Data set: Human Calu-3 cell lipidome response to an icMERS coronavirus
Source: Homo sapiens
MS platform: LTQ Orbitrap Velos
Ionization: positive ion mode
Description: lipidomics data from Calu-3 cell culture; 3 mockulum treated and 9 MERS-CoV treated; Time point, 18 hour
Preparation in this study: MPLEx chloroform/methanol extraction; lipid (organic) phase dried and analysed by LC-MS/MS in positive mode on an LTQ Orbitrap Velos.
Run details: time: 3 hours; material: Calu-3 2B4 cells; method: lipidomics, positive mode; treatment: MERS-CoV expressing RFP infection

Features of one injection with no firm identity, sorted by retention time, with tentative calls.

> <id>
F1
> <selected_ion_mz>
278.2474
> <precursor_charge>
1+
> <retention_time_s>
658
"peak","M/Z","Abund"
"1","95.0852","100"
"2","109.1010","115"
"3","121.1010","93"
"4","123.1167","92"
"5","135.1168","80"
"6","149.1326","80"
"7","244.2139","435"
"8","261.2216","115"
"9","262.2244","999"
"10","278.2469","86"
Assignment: The ion is C18H32NO+. This scan alone may not settle the call. Some main peaks are unassigned, so the spectrum may be mixed.

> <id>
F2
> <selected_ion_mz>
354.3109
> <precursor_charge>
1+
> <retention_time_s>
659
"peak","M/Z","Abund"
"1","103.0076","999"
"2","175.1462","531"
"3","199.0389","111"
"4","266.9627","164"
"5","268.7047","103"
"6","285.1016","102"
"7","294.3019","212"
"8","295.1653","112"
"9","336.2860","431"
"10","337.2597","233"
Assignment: Reads as siloxane background ion. This scan alone may not settle the call. (p = 0.93)

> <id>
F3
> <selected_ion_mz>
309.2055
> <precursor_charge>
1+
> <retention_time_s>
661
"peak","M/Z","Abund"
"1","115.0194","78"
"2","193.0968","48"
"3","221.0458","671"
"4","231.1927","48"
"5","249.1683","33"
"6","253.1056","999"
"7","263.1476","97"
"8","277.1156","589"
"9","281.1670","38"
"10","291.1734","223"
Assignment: The ion is C18H29O4+. This scan alone may not settle the call. Some main peaks are unassigned, so the spectrum may be mixed.

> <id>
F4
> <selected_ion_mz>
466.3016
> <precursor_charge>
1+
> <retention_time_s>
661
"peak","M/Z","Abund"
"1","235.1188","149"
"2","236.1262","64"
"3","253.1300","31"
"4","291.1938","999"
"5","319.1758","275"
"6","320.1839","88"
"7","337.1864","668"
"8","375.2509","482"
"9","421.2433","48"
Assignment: Formula: undetermined. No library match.

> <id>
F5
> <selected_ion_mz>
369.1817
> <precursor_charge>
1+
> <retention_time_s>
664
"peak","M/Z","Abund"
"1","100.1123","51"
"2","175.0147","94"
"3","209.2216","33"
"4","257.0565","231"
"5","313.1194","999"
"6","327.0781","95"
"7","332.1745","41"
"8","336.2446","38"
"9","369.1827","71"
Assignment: Best ion formula, uncertain: C21H25N2O4+. This scan alone may not settle the call.

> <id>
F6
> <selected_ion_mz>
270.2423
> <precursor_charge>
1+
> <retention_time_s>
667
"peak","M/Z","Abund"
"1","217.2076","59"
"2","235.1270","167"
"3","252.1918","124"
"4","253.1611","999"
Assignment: The ion is C16H32NO2+. Some main peaks are unassigned, so the spectrum may be mixed.

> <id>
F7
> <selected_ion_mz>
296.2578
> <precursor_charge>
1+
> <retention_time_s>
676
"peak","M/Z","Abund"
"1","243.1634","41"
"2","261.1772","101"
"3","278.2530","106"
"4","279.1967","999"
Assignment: The ion is C18H34NO2+. This scan alone may not settle the call. Some main peaks are unassigned, so the spectrum may be mixed.

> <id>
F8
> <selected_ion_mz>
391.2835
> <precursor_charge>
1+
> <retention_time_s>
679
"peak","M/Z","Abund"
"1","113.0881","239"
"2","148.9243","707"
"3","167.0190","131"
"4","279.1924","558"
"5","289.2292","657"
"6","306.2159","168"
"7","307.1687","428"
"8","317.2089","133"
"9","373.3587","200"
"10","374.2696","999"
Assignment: Best ion formula, uncertain: C24H39O4+. Some main peaks are unassigned, so the spectrum may be mixed.

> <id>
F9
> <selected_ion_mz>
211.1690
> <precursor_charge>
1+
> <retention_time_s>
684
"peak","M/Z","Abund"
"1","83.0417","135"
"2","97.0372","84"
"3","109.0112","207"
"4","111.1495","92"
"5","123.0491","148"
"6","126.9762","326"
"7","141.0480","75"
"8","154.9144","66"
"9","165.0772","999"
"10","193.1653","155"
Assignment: The ion is C13H23O2+. This scan alone may not settle the call. Some main peaks are unassigned, so the spectrum may be mixed.

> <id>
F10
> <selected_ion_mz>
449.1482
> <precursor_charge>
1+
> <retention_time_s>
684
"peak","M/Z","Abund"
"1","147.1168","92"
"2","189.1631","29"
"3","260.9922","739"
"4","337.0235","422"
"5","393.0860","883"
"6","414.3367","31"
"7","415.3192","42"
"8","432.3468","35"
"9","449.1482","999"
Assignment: Losses from the precursor: C4H8 to 393.0860. By mass alone: 147.1168 C11H15+. Formula: undetermined. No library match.

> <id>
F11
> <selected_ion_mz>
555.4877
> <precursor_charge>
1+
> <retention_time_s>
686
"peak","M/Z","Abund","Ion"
"1","278.1866","131",""
"2","503.4815","39",""
"3","520.4698","206",""
"4","521.4677","223",""
"5","522.5111","37",""
"6","538.4863","999","C36H62N2O+•"
"7","539.5115","107",""
Assignment: Best ion formula, uncertain: C36H63N2O2+. This scan alone may not settle the call. (p = 0.78)

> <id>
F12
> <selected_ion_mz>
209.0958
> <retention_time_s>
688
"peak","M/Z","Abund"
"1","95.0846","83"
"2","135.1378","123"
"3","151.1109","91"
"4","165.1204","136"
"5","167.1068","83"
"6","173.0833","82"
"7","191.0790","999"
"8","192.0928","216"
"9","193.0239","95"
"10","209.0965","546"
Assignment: Best ion formula, uncertain: C15H13O+. This scan alone may not settle the call. Some main peaks are unassigned, so the spectrum may be mixed.

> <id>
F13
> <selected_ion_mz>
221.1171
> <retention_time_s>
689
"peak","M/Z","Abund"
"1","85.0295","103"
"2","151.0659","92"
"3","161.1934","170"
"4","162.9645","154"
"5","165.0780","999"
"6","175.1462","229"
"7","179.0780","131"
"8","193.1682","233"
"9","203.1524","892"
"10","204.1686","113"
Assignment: Best ion formula, uncertain: C13H17O3+. This scan alone may not settle the call. Some main peaks are unassigned, so the spectrum may be mixed.

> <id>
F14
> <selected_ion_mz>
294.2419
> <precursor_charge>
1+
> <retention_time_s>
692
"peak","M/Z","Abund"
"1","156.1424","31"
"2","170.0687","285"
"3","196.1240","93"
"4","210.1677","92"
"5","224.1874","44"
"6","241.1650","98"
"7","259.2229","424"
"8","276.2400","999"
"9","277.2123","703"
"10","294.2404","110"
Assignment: The ion is C18H32NO2+. This scan alone may not settle the call. Some main peaks are unassigned, so the spectrum may be mixed.

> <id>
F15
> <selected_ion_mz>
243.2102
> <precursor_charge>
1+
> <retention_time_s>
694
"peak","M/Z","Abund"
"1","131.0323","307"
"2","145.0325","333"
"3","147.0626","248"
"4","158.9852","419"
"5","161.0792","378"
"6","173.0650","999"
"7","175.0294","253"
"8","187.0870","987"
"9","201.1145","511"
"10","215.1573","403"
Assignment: The ion is C18H27+. This scan alone may not settle the call. Some main peaks are unassigned, so the spectrum may be mixed.

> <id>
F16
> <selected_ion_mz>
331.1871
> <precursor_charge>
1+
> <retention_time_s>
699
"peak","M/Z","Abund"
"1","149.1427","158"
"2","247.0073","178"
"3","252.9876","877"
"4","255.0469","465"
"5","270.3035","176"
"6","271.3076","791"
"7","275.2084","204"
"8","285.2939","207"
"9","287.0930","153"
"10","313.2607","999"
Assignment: Best ion formula, uncertain: C18H28NaO4+. This scan alone may not settle the call.

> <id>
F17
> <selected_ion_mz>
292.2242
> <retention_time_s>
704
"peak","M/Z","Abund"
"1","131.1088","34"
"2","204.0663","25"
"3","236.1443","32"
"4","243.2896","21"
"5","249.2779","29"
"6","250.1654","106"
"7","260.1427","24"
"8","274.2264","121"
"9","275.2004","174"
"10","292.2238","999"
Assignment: The ion is C16H31NNaO2+. Another ion of the same compound would help confirm this.

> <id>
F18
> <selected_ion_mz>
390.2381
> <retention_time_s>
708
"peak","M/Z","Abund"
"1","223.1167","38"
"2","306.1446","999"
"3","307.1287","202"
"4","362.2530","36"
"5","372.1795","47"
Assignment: Ranked ion formulas (unconfirmed): C21H32N3O4+ (score 0.62, explains 47%). If right, neutral C21H31N3O4, [M+H]+. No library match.

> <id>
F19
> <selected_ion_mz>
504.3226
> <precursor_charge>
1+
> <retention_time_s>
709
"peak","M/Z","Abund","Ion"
"1","128.9534","99",""
"2","164.9202","37",""
"3","186.9115","34",""
"4","319.1101","64","C17H20O4P+"
"5","375.1716","999","C21H28O4P+"
"6","431.2336","630","C25H36O4P+"
"7","487.2966","215","C29H44O4P+"
Assignment: Best ion formula, uncertain: C29H47NO4P+. (p = 0.59).
Structure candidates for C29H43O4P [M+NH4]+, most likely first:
CC(C)(C)c1cc2c(c(C(C)(C)C)c1)OP(=O)(O)Oc1c(cc(C(C)(C)C)cc1C(C)(C)C)C2 0.47
not listed 0.53

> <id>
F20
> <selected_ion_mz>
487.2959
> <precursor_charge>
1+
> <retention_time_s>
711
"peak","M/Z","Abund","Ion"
"1","319.1089","163","C17H20O4P+"
"2","375.1714","999","C21H28O4P+"
"3","431.2334","132","C25H36O4P+"
Assignment: Tentatively CC(C)(C)c1cc2c(c(C(C)(C)C)c1)OP(=O)(O)Oc1c(cc(C(C)(C)C)cc1C(C)(C)C)C2 (C29H43O4P, [M+H]+). (p = 0.53).
Structure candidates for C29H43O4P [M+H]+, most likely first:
CC(C)(C)c1cc2c(c(C(C)(C)C)c1)OP(=O)(O)Oc1c(cc(C(C)(C)C)cc1C(C)(C)C)C2 0.53
CC(C)(C)c1ccc2c(C(C)(C)C)c1Cc1c(C(C)(C)C)ccc(c1C(C)(C)C)OP(=O)(O)O2 0.04
COP1(=O)Oc2c(cc(C(C)(C)C)cc2C(C)(C)C)-c2cc(C(C)(C)C)cc(C(C)(C)C)c2O1 0.04
CC(C)(C)c1cc2c(c(C(C)(C)C)c1)Cc1c(cc(C(C)(C)C)cc1C(C)(C)C)OP(=O)(O)O2 0.04
not listed 0.35

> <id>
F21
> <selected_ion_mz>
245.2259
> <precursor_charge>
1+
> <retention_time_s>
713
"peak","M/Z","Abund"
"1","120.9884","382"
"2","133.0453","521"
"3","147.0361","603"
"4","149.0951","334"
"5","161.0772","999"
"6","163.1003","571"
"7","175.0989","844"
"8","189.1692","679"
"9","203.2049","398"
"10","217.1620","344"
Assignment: The ion is C18H29+. This scan alone may not settle the call. Some main peaks are unassigned, so the spectrum may be mixed.

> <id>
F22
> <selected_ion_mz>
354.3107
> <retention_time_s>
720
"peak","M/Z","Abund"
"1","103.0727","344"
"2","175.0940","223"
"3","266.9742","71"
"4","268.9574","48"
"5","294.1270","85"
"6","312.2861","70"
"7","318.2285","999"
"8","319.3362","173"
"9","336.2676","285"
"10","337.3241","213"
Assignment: Reads as siloxane background ion. This scan alone may not settle the call. (p = 0.93)

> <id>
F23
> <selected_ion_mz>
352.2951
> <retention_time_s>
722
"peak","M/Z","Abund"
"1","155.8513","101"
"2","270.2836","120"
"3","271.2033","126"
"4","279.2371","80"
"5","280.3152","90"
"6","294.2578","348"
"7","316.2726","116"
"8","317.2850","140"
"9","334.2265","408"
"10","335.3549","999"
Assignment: Best ion formula, uncertain: C20H38N3O2+. This scan alone may not settle the call.

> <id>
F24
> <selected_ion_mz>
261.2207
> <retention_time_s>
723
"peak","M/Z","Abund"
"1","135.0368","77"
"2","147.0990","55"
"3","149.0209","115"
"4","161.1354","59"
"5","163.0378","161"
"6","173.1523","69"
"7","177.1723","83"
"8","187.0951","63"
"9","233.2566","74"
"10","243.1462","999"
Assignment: The ion is C18H29O+. This scan alone may not settle the call. Some main peaks are unassigned, so the spectrum may be mixed.

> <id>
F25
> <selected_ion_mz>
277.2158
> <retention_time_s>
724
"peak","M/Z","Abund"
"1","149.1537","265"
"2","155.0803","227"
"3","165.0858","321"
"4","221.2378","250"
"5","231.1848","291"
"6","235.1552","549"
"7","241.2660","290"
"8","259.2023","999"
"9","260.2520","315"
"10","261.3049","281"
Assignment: The ion is C18H29O2+. This scan alone may not settle the call.

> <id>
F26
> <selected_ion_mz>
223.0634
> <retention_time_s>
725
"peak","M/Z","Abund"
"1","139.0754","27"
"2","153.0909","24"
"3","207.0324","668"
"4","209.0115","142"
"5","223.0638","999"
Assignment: Reads as siloxane background ion. (p = 0.95)

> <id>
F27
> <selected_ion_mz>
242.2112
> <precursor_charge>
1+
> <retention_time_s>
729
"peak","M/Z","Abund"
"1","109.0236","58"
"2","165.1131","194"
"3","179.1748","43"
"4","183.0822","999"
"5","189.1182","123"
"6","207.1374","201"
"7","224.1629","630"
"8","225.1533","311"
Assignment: Best ion formula, uncertain: C14H28NO2+. This scan alone may not settle the call. Some main peaks are unassigned, so the spectrum may be mixed.

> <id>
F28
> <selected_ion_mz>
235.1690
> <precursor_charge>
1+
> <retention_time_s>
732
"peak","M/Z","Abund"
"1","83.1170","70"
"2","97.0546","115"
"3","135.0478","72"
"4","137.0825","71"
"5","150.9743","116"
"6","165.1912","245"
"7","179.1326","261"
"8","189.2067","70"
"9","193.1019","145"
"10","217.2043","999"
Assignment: The ion is C15H23O2+. This scan alone may not settle the call. Some main peaks are unassigned, so the spectrum may be mixed.

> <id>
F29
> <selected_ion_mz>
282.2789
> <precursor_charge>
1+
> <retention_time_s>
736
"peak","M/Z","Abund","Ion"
"1","95.0851","93","C7H11+"
"2","97.1008","122","C7H13+"
"3","111.1166","111","C8H15+"
"4","114.0911","112","C6H12NO+"
"5","128.1068","92","C7H14NO+"
"6","135.1167","131","C10H15+"
"7","149.1323","111","C11H17+"
"8","247.2428","329","C18H31+"
"9","265.2535","264",""
"10","282.2791","999","C18H36NO+ (precursor)"
Assignment: Tentatively the lipid FA 18:1 amide (C18H35NO, [M+H]+). (p = 0.55)

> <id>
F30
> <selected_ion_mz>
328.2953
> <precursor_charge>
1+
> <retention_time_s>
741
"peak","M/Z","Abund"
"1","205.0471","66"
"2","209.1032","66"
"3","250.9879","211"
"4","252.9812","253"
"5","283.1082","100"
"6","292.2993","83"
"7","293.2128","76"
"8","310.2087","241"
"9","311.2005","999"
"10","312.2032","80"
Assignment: Best ion formula, uncertain: C18H38N3O2+. This scan alone may not settle the call. Some main peaks are unassigned, so the spectrum may be mixed.

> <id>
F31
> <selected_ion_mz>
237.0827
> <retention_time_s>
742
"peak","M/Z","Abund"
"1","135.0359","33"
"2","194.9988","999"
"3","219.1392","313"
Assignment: Reads as calcium adduct ion (CaC8H21O3S+). This scan alone may not settle the call. (p = 0.91)

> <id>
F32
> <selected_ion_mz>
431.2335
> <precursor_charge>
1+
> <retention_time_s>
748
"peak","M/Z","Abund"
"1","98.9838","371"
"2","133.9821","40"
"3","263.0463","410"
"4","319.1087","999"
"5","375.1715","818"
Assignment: Losses from the precursor: C4H8 to 375.1715. Ranked ion formulas (unconfirmed): C25H36O4P+ (score 0.45, explains 70%). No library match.

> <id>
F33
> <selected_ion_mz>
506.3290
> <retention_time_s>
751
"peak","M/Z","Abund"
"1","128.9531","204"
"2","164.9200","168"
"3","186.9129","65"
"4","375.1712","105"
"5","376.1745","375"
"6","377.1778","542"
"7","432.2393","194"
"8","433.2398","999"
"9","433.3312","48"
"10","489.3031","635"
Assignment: Losses from the precursor: NH3 to 489.3031. Ranked ion formulas (unconfirmed): C29H48NO4S+ (score 0.49, explains 44%). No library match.

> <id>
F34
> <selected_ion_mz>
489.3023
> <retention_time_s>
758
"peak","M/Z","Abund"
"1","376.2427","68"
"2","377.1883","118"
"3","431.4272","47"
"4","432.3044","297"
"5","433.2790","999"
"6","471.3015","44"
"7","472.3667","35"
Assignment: Best ion formula, uncertain: C29H44O4P+. The selected precursor is its M+2 isotope peak.
